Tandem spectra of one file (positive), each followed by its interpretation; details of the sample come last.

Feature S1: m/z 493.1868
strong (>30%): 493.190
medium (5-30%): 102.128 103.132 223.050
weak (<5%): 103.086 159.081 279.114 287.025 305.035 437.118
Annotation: Fragments with one fitting formula: 103.086 C4H11N2O+, 102.128 C6H16N+. RT = 4.6 min

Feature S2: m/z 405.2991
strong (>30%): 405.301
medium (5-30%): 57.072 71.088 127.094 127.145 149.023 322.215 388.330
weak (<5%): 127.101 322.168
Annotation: Likely formula C25H40O4 ([M+H]+, ion C25H41O4+). RT = 4.4 min

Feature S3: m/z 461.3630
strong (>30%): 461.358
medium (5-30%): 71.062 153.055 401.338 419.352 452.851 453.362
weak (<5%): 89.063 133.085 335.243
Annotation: Neutral losses: C2H2O to 419.352. RT = 3.8 min

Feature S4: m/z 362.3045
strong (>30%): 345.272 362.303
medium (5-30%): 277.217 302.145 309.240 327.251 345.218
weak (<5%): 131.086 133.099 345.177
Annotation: Ion formula probably C23H40NO2+. RT = 4.2 min

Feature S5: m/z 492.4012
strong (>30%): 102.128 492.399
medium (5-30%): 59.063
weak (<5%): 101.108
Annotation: Fragments with one fitting formula: 102.128 C6H16N+. Tentative formulas, best first: C30H54NO4+ (42% of fragment height). RT = 5.1 min

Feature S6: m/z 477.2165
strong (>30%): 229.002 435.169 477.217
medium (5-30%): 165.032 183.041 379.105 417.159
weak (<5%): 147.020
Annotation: Ion formula probably C22H39O7P2+. Class: Benzene and substituted derivatives. Confidence 0.74. RT = 4.0 min.
Assigned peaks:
- m/z 147.020 C5H8O3P+
- m/z 165.032 C5H10O4P+
- m/z 229.002 C5H11O6P2+
- m/z 379.105 C15H25O7P2+ (C7H14 lost)
- m/z 417.159 C19H31O6P2+ (C3H8O lost)
- m/z 435.169 C19H33O7P2+ (C3H6 lost)
- m/z 477.217 C22H39O7P2+ (precursor)

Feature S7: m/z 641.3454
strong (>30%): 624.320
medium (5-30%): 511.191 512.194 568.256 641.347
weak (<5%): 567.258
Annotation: Neutral losses: NH3 to 624.320. Tentative formulas, best first: C28H53N2O14+ (94% of fragment height). RT = 4.8 min

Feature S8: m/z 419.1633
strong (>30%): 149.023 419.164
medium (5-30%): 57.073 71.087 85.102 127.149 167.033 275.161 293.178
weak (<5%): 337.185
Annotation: Fragments with one fitting formula: 127.149 C9H19+, 85.102 C6H13+. RT = 4.6 min

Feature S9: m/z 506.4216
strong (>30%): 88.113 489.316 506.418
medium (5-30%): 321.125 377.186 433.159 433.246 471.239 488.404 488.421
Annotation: Fragments with one fitting formula: 88.113 C5H14N+. RT = 4.4 min

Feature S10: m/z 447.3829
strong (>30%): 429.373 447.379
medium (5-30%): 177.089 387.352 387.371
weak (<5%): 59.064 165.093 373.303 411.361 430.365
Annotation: Neutral losses: H2O to 429.373. Tentative formulas, best first: C29H51O3+ (33% of fragment height). The first would be C29H50O3 as [M+H]+. Under C29H51O3+: assigned ions: 429.373 C29H49O2+, 411.361 C29H47O+. RT = 4.5 min

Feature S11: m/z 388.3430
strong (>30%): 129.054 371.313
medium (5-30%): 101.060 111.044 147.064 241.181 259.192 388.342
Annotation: [M+NH4]+ of C22H42O4, probably Di(2-ethylhexyl) adipate, CCCCC(CC)COC(=O)CCCCC(=O)OCC(CC)CCCC. Class: Fatty Acyls. Confidence 0.85. RT = 4.1 min.
Candidates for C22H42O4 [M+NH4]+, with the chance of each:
- Di(2-ethylhexyl) adipate, CCCCC(CC)COC(=O)CCCCC(=O)OCC(CC)CCCC (85%)
- Dioctyl adipate, CCCCCCCCOC(=O)CCCCC(=O)OCCCCCCCC (7%)
- not listed (8%)
Assigned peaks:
- m/z 101.060 C5H9O2+
- m/z 111.044 C6H7O2+
- m/z 129.054 C6H9O3+
- m/z 147.064 C6H11O4+
- m/z 259.192 C14H27O4+ (piece *OC(=O)CCCCC(=O)OCC(CC)CCCC)
- m/z 371.313 C22H43O4+ (NH3 lost)
- m/z 388.342 C22H46NO4+ (precursor)

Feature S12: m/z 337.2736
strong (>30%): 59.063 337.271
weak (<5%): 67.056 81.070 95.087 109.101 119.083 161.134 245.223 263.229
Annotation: Ion formula probably C21H37O3+. This spectrum alone may not be enough to confirm it. RT = 4.7 min

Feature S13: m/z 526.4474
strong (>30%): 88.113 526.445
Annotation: Fragments with one fitting formula: 88.113 C5H14N+. Tentative formulas, best first: C31H60NO5+ (62% of fragment height). RT = 4.0 min

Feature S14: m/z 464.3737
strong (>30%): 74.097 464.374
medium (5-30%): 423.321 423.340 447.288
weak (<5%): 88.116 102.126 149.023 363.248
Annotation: Fragments with one fitting formula: 74.097 C4H12N+. Tentative formulas, best first: C28H50NO4+ (37% of fragment height). RT = 3.9 min

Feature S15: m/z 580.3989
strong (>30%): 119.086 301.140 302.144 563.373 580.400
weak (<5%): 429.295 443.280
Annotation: Neutral losses: NH3 to 563.373. Fragments with one fitting formula: 119.086 C9H11+. Tentative formulas, best first: C29H59NO8P+ (95% of fragment height); C28H58N3O7S+ (97% of fragment height). RT = 3.9 min

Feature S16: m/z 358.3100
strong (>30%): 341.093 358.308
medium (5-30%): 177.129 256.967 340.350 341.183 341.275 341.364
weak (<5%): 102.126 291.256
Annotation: Ion formula C22H41NNaO+; adduct and structure open. Another ion of the same compound would help confirm this. RT = 3.9 min

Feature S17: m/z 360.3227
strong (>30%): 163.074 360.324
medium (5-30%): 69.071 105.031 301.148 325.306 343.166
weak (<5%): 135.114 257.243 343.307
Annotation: Ion formula C22H43NNaO+; adduct and structure open. Another ion of the same compound would help confirm this. RT = 4.2 min

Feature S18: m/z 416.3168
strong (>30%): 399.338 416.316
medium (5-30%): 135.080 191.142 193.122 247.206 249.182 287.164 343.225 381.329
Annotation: Ion formula C26H42NO3+; adduct and structure open. Confidence 0.93. RT = 4.3 min.
Candidates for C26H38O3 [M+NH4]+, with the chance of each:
- CC(C)(C)c1ccc(OCCCOCCCOc2ccc(C(C)(C)C)cc2)cc1 (in silico) (11%)
- not listed (89%)
Assigned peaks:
- m/z 135.080 C9H11O+
- m/z 191.142 C13H19O+
- m/z 193.122 C12H17O2+
- m/z 247.206 C17H27O+
- m/z 287.164 C18H23O3+
- m/z 343.225 C22H31O3+ (C4H11N lost)
- m/z 416.316 C26H42NO3+ (precursor)

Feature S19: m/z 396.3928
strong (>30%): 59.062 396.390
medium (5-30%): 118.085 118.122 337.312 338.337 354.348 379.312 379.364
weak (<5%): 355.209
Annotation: Fragments with one fitting formula: 118.122 C6H16NO+, 118.085 C5H12NO2+. RT = 4.4 min

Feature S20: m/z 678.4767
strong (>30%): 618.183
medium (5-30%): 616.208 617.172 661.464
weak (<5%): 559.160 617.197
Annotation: Ion formula probably C35H68NO11+. Some main peaks are unassigned, so the spectrum may be mixed. RT = 5.0 min

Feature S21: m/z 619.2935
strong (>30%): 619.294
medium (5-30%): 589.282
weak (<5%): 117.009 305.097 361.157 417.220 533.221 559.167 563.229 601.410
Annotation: Neutral losses: CH2O to 589.282, C4H8 to 563.229. RT = 4.3 min

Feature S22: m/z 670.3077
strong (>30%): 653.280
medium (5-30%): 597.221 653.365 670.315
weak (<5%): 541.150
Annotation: Neutral losses: NH3 to 653.280. Tentative formulas, best first: C36H45N3NaO8+ (84% of fragment height); C36H43F3N3O6+ (84% of fragment height). RT = 3.8 min

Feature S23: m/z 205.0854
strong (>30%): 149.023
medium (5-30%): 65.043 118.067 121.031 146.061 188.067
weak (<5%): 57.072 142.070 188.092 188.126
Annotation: [M+H-H2O]+ of C12H14O4; a weak lead is Monobutyl phthalate, CCCCOC(=O)c1ccccc1C(=O)O or something close to it. Class: Benzene and substituted derivatives. Confidence 0.62. RT = 5.0 min.
Candidates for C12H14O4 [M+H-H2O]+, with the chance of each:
- Monobutyl phthalate, CCCCOC(=O)c1ccccc1C(=O)O (35%)
- not listed (65%)
Assigned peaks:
- m/z 149.023 C8H5O3+ (C4H8 lost)

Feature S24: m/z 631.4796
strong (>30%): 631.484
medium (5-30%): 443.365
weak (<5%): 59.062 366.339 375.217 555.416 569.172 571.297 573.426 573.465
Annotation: Fragments with one fitting formula: 59.062 C2H7N2+. Tentative formulas, best first: C34H68N2O6P+ (73% of fragment height). RT = 5.0 min

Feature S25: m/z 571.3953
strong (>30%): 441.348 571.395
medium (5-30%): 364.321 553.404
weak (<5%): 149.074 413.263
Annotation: Ion formula probably C33H56NaO6+. Another ion of the same compound would help confirm this. Confidence 0.72. RT = 4.2 min.
Assigned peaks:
- m/z 413.263 C24H38NaO4+
- m/z 571.395 C33H56NaO6+ (precursor)

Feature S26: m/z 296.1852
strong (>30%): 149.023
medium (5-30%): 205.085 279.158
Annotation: Likely Dibutyl phthalate, CCCCOC(=O)c1ccccc1C(=O)OCCCC or a close isomer (C16H22O4, [M+NH4]+). Class: Benzene and substituted derivatives. Confidence 0.90. RT = 4.5 min.
Candidates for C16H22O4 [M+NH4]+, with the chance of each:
- Dibutyl phthalate, CCCCOC(=O)c1ccccc1C(=O)OCCCC (45%)
- Diisobutyl phthalate, CC(C)COC(=O)c1ccccc1C(=O)OCC(C)C (3%)
- not listed (52%)
Assigned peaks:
- m/z 149.023 C8H5O3+
- m/z 279.158 C16H23O4+ (NH3 lost)

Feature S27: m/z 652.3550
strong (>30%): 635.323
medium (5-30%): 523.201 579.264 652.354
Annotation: Ion formula probably C34H56NO7P2+. Confidence 0.57. RT = 3.7 min.
Assigned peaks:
- m/z 523.201 C26H37O7P2+
- m/z 579.264 C30H45O7P2+ (C4H11N lost)
- m/z 635.323 C34H53O7P2+ (NH3 lost)
- m/z 652.354 C34H56NO7P2+ (precursor)

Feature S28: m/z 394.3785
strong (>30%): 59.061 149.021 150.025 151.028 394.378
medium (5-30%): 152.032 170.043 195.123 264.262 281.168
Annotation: Fragments with one fitting formula: 59.061 C2H7N2+. RT = 3.9 min

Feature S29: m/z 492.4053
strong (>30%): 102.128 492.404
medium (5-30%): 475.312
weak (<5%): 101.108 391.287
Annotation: Ion formula probably C30H54NO4+. Confidence 0.81. RT = 3.8 min.
Assigned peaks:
- m/z 391.287 C24H39O4+
- m/z 492.404 C30H54NO4+ (precursor)

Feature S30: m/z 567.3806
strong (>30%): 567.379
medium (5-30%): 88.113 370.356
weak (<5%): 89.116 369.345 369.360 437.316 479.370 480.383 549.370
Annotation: Likely formula C29H56N2O5S ([M+Na]+, ion C29H56N2NaO5S+). Class: Fatty Acyls. Another ion of the same compound would help confirm this. Confidence 0.88. RT = 4.1 min.
Assigned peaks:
- m/z 88.113 C5H14N+
- m/z 369.345 C22H45N2O2+
- m/z 480.383 C27H55NNaO2S+ (C2HNO3 lost)
- m/z 549.370 C29H54N2NaO4S+ (H2O lost)
- m/z 567.379 C29H56N2NaO5S+ (precursor)

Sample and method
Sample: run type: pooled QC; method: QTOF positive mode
Study: Metabolomics Workbench ST000683 - GNPS - Untargeted Lipidomics for hepatic lipid profile wild type versus knockout
